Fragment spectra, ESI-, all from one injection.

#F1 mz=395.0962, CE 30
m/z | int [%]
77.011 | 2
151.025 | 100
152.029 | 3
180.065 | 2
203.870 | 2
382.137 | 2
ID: Candidate ion formulas, none certain: C12H20N4O9P- (83% of fragment height). RT = 2.1 min

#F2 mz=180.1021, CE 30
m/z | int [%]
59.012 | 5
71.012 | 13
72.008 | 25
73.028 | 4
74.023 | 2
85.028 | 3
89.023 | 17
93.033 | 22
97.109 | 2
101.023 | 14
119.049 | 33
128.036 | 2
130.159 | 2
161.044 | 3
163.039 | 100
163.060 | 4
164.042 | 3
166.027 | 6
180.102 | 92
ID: Best ion formula, uncertain: C10H14NO2-. The spectrum may be mixed. RT = 2.1 min

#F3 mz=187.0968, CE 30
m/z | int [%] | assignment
58.028 | 5 | 
59.012 | 5 | C2H3O2-
74.023 | 32 | 
97.064 | 5 | C6H9O-
99.924 | 9 | 
115.919 | 8 | 
116.070 | 7 | 
125.096 | 100 | C8H13O-
142.086 | 5 | 
169.086 | 5 | C9H13O3-
187.096 | 72 | C9H15O4- precursor
ID: [M-H]- of C9H16O4; a weak lead is Azelaic acid, O=C(O)CCCCCCCC(=O)O or something close to it. Likely class: Fatty Acyls. RT = 2.1 min.
Possible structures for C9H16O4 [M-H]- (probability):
- Azelaic acid, O=C(O)CCCCCCCC(=O)O (0.30)
- 3,4-dimethylheptanedioic acid, CC(CCC(=O)O)C(C)CC(=O)O (0.10)
- 3,5-dimethylheptanedioic acid, CC(CC(=O)O)CC(C)CC(=O)O (0.03)
- none of these (0.57)

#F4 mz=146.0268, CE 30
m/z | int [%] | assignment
55.017 | 5 | C3H3O-
57.033 | 17 | C3H5O-
59.012 | 37 | C2H3O2-
61.987 | 5 | 
63.961 | 4 | 
71.012 | 15 | C3H3O2-
71.049 | 5 | C4H7O-
74.023 | 4 | 
75.007 | 4 | 
83.048 | 4 | C5H7O-
85.028 | 13 | C4H5O2-
95.962 | 3 | 
99.007 | 3 | 
99.044 | 3 | 
101.059 | 18 | 
102.026 | 3 | 
102.033 | 11 | 
102.055 | 100 | C4H8NO2-
102.947 | 4 | 
104.989 | 3 | 
115.920 | 4 | 
116.919 | 4 | 
118.028 | 7 | 
118.965 | 34 | 
127.039 | 13 | 
128.034 | 62 | 
129.018 | 17 | 
146.027 | 76 | C5H8NO2S- precursor
ID: Best ion formula, uncertain: C5H8NO2S-. Another ion of the same compound would help confirm this. RT = 2.1 min

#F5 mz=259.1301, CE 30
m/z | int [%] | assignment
96.968 | 2 | 
118.964 | 9 | 
128.034 | 100 | C5H6NO3-
129.037 | 1 | 
130.086 | 66 | C6H12NO2-
131.089 | 1 | 
170.011 | 4 | 
179.118 | 2 | 
188.023 | 1 | 
197.129 | 12 | C10H17N2O2-
214.003 | 20 | 
223.109 | 13 | 
230.034 | 5 | 
231.084 | 2 | 
232.050 | 7 | 
241.119 | 14 | 
253.742 | 1 | 
259.130 | 2 | C11H19N2O5- precursor
ID: Best ion formula, uncertain: C11H19N2O5-. This spectrum alone may not be enough to confirm it. RT = 2.2 min

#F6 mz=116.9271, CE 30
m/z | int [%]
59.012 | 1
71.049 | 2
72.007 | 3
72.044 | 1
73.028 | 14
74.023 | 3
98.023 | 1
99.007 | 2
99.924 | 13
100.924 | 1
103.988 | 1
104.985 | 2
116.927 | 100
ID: Unknown. RT = 2.2 min

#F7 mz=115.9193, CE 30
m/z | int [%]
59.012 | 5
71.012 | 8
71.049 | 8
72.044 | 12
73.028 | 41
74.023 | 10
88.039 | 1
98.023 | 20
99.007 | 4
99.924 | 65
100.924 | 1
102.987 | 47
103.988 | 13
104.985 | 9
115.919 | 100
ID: Unassigned. The spectrum may be mixed. RT = 2.2 min

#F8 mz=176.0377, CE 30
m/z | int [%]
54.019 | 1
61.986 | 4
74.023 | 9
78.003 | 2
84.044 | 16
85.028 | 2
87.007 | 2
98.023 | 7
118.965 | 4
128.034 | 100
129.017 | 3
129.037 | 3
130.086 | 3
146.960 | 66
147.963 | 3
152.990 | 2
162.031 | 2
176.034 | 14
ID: Neutral losses: CH4S to 128.034. Low-mass fragments fit 128.034 C5H6NO3-, 74.023 C2H4NO2-. RT = 2.2 min

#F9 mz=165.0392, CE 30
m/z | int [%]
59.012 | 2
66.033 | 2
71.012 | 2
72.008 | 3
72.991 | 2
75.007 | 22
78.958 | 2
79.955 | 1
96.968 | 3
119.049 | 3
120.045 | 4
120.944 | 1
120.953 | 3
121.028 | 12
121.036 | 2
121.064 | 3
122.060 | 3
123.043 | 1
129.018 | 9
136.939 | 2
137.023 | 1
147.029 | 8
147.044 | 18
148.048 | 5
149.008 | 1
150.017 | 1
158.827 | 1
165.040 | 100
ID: Composition C5H9O6-; not identified further. RT = 2.2 min

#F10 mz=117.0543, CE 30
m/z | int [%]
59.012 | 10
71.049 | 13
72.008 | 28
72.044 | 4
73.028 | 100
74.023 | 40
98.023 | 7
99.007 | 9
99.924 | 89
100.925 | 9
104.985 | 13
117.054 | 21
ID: Best ion formula, uncertain: C5H9O3-. The spectrum may be mixed. RT = 2.2 min

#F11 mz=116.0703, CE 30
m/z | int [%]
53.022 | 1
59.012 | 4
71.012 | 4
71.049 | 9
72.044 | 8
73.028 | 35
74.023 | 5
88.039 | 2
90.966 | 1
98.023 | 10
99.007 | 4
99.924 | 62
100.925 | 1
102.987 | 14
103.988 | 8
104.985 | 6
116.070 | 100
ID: Composition C5H10NO2-; not identified further. RT = 2.2 min

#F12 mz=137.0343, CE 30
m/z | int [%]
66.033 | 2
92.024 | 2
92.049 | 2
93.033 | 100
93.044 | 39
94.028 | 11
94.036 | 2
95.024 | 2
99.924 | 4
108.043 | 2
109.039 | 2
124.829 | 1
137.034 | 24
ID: Best ion formula, uncertain: C6H5N2O2-. The spectrum may be mixed. RT = 2.2 min

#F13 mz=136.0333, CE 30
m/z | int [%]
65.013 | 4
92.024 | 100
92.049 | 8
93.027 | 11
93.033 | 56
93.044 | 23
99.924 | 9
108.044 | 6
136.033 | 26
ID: Best ion formula, uncertain: C5H3N4O-. The selected precursor is its M+1 isotope peak. The spectrum may be mixed. RT = 2.2 min

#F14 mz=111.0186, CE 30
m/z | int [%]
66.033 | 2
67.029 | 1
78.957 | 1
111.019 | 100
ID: Likely formula C4H4N2O2 ([M-H]-, ion C4H3N2O2-). RT = 2.2 min

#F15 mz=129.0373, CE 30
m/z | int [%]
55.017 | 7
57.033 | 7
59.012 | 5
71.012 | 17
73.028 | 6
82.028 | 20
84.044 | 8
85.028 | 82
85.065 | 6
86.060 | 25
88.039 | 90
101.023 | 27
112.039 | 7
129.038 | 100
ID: Low-mass fragments fit 57.033 C3H5O-, 55.017 C3H3O-. The spectrum may be mixed. RT = 2.2 min

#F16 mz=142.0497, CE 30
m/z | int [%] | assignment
57.076 | 2 | 
58.028 | 3 | C2H4NO-
71.012 | 4 | C3H3O2-
80.915 | 2 | 
85.028 | 3 | C4H5O2-
97.028 | 2 | C5H5O2-
97.930 | 18 | 
98.024 | 6 | C4H4NO2-
98.060 | 3 | C5H8NO-
100.039 | 11 | C4H6NO2-
113.925 | 5 | 
142.050 | 100 | C6H8NO3- precursor
ID: Likely formula C6H9NO3 ([M-H]-, ion C6H8NO3-). RT = 2.2 min

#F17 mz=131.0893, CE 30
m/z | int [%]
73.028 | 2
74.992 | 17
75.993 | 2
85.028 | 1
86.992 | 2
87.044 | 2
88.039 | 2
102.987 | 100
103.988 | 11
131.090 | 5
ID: Best ion formula, uncertain: C6H12NO2-. The selected precursor is its M+1 isotope peak. The spectrum may be mixed. RT = 2.2 min

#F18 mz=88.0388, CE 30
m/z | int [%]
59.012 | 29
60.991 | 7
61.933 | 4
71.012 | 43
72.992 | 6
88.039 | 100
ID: Neutral losses: NH3 to 71.012. Low-mass fragments fit 71.012 C3H3O2-, 59.012 C2H3O2-. RT = 2.2 min

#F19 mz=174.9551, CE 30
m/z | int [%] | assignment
118.965 | 7 | 
128.034 | 2 | 
146.960 | 100 | H5O5P2-
174.955 | 10 | CH5O6P2- precursor
ID: [M-H]- of CH6O6P2; a weak lead is Medronic acid, O=P(O)(O)CP(=O)(O)O or something close to it. This scan alone may not settle the call. RT = 2.3 min.
Possible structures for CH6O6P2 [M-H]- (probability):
- Medronic acid, O=P(O)(O)CP(=O)(O)O (0.11)
- none of these (0.89)

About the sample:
Sample origin: Mus musculus
MS platform: Thermo Q Exactive Orbitrap
Study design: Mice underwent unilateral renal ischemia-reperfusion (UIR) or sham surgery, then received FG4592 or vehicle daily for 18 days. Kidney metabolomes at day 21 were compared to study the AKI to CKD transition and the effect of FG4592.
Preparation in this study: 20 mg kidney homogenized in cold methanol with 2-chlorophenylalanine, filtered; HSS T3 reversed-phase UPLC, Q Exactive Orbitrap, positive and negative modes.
Sample metadata: treatment: sham surgery; method: negative mode; strain: C57BL/6; material: kidney; time: day 21 after surgery
Project: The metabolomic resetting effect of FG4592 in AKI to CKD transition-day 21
